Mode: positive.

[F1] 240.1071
73.028 100 C3H5O2+ loss of C5H13NO5
110.060 13
103.039 12 C4H7O3+ loss of C4H11NO4
113.060 11 C6H9O2+ loss of C2H9NO5
87.044 11 C4H7O2+ loss of C4H11NO5
89.060 9 C4H9O2+ loss of C4H9NO5
238.105 6
153.102 5
70.065 4
91.039 3
74.032 3
112.075 3
What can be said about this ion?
Ion formula probably C8H18NO7+. This spectrum alone may not be enough to confirm it. Observed at 75 s.
Possible structures for C8H14O7 [M+NH4]+ (probability): acetyloxymethoxymethoxymethoxymethyl acetate, CC(=O)OCOCOCOCOC(C)=O: 14%; not listed: 86%

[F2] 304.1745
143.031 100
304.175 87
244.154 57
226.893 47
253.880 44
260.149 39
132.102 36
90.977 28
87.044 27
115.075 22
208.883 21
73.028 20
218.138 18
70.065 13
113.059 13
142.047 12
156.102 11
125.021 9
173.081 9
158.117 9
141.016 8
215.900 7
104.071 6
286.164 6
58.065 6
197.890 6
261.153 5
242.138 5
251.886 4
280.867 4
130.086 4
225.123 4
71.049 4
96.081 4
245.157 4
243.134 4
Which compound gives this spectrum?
Neutral losses: C2H4O2 to 244.154. Low-mass fragments fit 158.117 C8H16NO2+, 132.102 C6H14NO2+, 115.075 C6H11O2+, 104.071 C4H10NO2+, 87.044 C4H7O2+, 73.028 C3H5O2+, 70.065 C4H8N+, 58.065 C3H8N+. Observed at 75 s.

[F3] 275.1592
257.149 100 C12H21N2O4+ loss of H2O
253.880 73
128.070 62 C6H10NO2+ loss of C6H13NO3
180.102 59 C10H14NO2+ loss of C2H9NO3
113.060 57 C6H9O2+ loss of C6H14N2O3
87.044 55 C4H7O2+ loss of C8H16N2O3
226.894 33
73.028 29 C3H5O2+
275.160 29 precursor
94.065 28 C6H8N+ loss of C6H15NO5
143.031 28
239.139 26 C12H19N2O3+ loss of 2 H2O
258.130 24
120.081 22 C8H10N+ loss of C4H13NO5
197.890 21
130.086 21 C6H12NO2+ loss of C6H11NO3
215.901 19
251.884 18
240.123 17 C12H18NO4+ loss of H2O + NH3
197.128 16 C10H17N2O2+ loss of C2H6O3
96.081 16 C6H10N+ loss of C6H13NO5
208.883 15
86.060 15 C4H8NO+ loss of C8H15NO4
138.091 13 C8H12NO+ loss of C4H11NO4
70.065 13 C4H8N+
111.092 13 C6H11N2+ loss of C6H12O5
252.873 13
110.060 12 C6H8NO+ loss of C6H15NO4
127.086 12 C6H11N2O+ loss of C6H12O4
156.102 11 C8H14NO2+ loss of C4H9NO3
258.154 11
97.076 9 C5H9N2+ loss of C7H14O5
156.990 9
189.124 5 C8H17N2O3+ loss of C4H6O2
84.960 5
172.096 5 C8H14NO3+ loss of C4H9NO2
Best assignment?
Ion formula probably C12H23N2O5+. Observed at 78 s.

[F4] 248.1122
87.044 100 C4H7O2+ loss of C6H11NO4
124.087 33
73.028 13 C3H5O2+ loss of C7H13NO4
226.894 7
88.047 4
224.926 4
208.883 3
84.960 3
226.922 3
59.049 3
Best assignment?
Ion formula probably C10H18NO6+. Observed at 78 s.

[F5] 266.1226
73.028 100 C3H5O2+ loss of C7H15NO5
209.128 36
120.065 29 C4H10NO3+ loss of C6H10O4
226.154 20
99.044 16 C5H7O2+ loss of C5H13NO5
87.044 11 C4H7O2+ loss of C6H13NO5
234.149 9
237.909 8
141.054 7 C7H9O3+ loss of C3H11NO4
122.081 4 C4H12NO3+ loss of C6H8O4
220.883 4
58.065 4
170.997 4
208.883 4
254.888 3
226.894 3
73.065 3
61.040 3
Best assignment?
Ion formula probably C10H20NO7+. Observed at 78 s.

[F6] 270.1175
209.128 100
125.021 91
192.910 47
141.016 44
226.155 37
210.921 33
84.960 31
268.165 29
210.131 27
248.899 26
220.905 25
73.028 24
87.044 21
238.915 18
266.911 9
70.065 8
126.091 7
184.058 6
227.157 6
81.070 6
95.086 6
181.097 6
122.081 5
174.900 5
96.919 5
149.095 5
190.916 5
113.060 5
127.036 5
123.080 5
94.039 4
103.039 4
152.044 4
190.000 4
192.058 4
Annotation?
Low-mass fragments fit 126.091 C7H12NO+, 122.081 C4H12NO3+, 95.086 C7H11+, 87.044 C4H7O2+, 73.028 C3H5O2+, 70.065 C4H8N+. Observed at 78 s.

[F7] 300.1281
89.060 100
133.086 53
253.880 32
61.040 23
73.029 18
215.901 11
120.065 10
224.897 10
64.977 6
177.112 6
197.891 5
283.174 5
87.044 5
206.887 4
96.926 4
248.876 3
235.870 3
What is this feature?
Neutral losses: C6H12O6 to 120.065. Low-mass fragments fit 133.086 C6H13O3+, 120.065 C4H10NO3+, 89.060 C4H9O2+, 87.044 C4H7O2+, 73.029 C3H5O2+. Often a marker: 133.086 (polyethylene glycol unit), 89.060 (polyethylene glycol unit); isomers are possible. Observed at 81 s.

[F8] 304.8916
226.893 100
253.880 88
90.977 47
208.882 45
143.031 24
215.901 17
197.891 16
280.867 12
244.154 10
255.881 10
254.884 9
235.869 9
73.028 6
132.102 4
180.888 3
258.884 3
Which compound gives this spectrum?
Reads as inorganic or metal-containing ion. Observed at 81 s.

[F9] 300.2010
89.060 100 C4H9O2+
133.086 61 C6H13O3+ loss of C6H17NO4
253.880 34
61.040 17
224.898 16
215.901 14
197.890 11
73.028 10 C3H5O2+
177.112 6
103.039 6 C4H7O3+ loss of C8H23NO4
120.065 6
206.886 5
70.040 4
208.884 4
283.174 3
297.685 3
138.076 3
Which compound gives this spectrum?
[M+NH4]+ of C12H26O7, probably Hexaethylene glycol, OCCOCCOCCOCCOCCOCCO. Class: Organooxygen compounds. Observed at 81 s.
Possible structures for C12H26O7 [M+NH4]+ (probability): Hexaethylene glycol, OCCOCCOCCOCCOCCOCCO: 89%; not listed: 11%

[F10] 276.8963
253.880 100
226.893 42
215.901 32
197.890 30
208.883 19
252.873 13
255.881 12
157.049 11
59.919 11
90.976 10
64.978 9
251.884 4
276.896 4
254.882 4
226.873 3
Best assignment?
Reads as inorganic or metal-containing ion. Observed at 84 s.

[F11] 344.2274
89.060 100 C4H9O2+
133.086 61 C6H13O3+
243.084 14
60.091 14
64.978 13
90.977 6
177.112 6 C8H17O4+ loss of C6H17NO4
155.067 5
73.028 3
283.166 3
Best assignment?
[M+NH4]+ of C14H30O8, probably heptaethylene glycol, OCCOCCOCCOCCOCCOCCOCCO. Class: Organooxygen compounds. Observed at 84 s.
Possible structures for C14H30O8 [M+NH4]+ (probability): heptaethylene glycol, OCCOCCOCCOCCOCCOCCOCCO: 87%; not listed: 13%

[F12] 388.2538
89.060 100 C4H9O2+
133.086 79 C6H13O3+
177.112 23 C8H17O4+
60.091 16
90.976 12
340.818 5
87.044 4 C4H7O2+
90.063 4
60.911 3
What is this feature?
[M+NH4]+ of C16H34O9, probably Octaethylene glycol, OCCOCCOCCOCCOCCOCCOCCOCCO. Class: Organooxygen compounds. Observed at 97 s.
Possible structures for C16H34O9 [M+NH4]+ (probability): Octaethylene glycol, OCCOCCOCCOCCOCCOCCOCCOCCO: 89%; not listed: 11%

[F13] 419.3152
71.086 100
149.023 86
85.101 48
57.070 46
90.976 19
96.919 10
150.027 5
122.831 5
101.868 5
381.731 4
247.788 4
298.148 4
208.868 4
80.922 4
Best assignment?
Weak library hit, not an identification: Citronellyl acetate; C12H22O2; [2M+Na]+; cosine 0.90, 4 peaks. Formula candidates: C26H43O4+ 0.76. The first would be C26H42O4 as [M+H]+. Assuming C26H43O4+: main product ions: 149.023 C8H5O3+, 85.101 C6H13+, 71.086 C5H11+, 57.070 C4H9+. Observed at 107 s.

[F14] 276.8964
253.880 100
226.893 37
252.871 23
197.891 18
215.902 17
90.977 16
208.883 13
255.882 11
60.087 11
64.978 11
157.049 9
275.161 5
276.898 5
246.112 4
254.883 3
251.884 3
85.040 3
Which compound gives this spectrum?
Reads as inorganic or metal-containing ion. Observed at 109 s.

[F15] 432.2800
89.060 100 C4H9O2+
133.086 81 C6H13O3+
177.112 15 C8H17O4+
90.977 12
158.964 5
365.102 4
153.938 3
What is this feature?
[M+NH4]+ of C18H38O10, probably Nonaethylene glycol, OCCOCCOCCOCCOCCOCCOCCOCCOCCO. Class: Organooxygen compounds. Observed at 115 s.
Possible structures for C18H38O10 [M+NH4]+ (probability): Nonaethylene glycol, OCCOCCOCCOCCOCCOCCOCCOCCOCCO: 85%; not listed: 15%

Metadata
The study covers: Aspergillus, Cladosporium
Mass spectrometer: Q Exactive Plus
Preparation in this study: Fungal cultures extracted with chloroform:methanol; LC-MS/MS on a Q Exactive Plus.
Method: Q Exactive Plus
Extract: chloroform:methanol
Data set: Molecular Networking of coculture Aspergillus spp. NCA257, NCA276 and Cladosporium sp. NCA273
